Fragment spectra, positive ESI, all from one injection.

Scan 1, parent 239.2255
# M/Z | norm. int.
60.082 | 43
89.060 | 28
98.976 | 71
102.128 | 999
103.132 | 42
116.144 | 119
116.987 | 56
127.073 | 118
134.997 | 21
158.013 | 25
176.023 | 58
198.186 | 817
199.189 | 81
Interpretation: Fragments with one fitting formula: 116.144 C7H18N+, 102.128 C6H16N+. No formula scored well. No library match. It comes off at 2.0 min.

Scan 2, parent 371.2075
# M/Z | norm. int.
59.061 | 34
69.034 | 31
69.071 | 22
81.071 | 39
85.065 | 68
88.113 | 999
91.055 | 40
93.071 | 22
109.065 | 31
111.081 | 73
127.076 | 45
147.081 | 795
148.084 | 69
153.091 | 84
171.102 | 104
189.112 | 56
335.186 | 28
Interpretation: Best ion formula, uncertain: C19H31O7+. This spectrum alone may not be enough to confirm it. Much of the strong signal is not assigned to this ion. It comes off at 2.0 min.

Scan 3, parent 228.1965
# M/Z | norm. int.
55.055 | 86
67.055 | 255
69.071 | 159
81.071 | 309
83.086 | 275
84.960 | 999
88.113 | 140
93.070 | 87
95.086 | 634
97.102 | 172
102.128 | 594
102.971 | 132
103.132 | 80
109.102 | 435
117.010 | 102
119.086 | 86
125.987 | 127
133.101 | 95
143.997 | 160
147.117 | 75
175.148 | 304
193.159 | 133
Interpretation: The ion is C13H26NO2+. Confidence 0.92. It comes off at 2.0 min.
Peak assignments: 193.159: C13H21O+ (loss of H2O + NH3); 175.148: C13H19+ (loss of 2 H2O + NH3); 147.117: C11H15+ (loss of C2H11NO2); 133.101: C10H13+ (loss of C3H13NO2); 119.086: C9H11+; 109.102: C8H13+; 102.128: C6H16N+; 97.102: C7H13+; 95.086: C7H11+; 93.070: C7H9+; 88.113: C5H14N+; 83.086: C6H11+; 81.071: C6H9+; 69.071: C5H9+; 67.055: C5H7+; 55.055: C4H7+

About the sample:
Species: Homo sapiens
MS platform: Q-Exactive
Preparation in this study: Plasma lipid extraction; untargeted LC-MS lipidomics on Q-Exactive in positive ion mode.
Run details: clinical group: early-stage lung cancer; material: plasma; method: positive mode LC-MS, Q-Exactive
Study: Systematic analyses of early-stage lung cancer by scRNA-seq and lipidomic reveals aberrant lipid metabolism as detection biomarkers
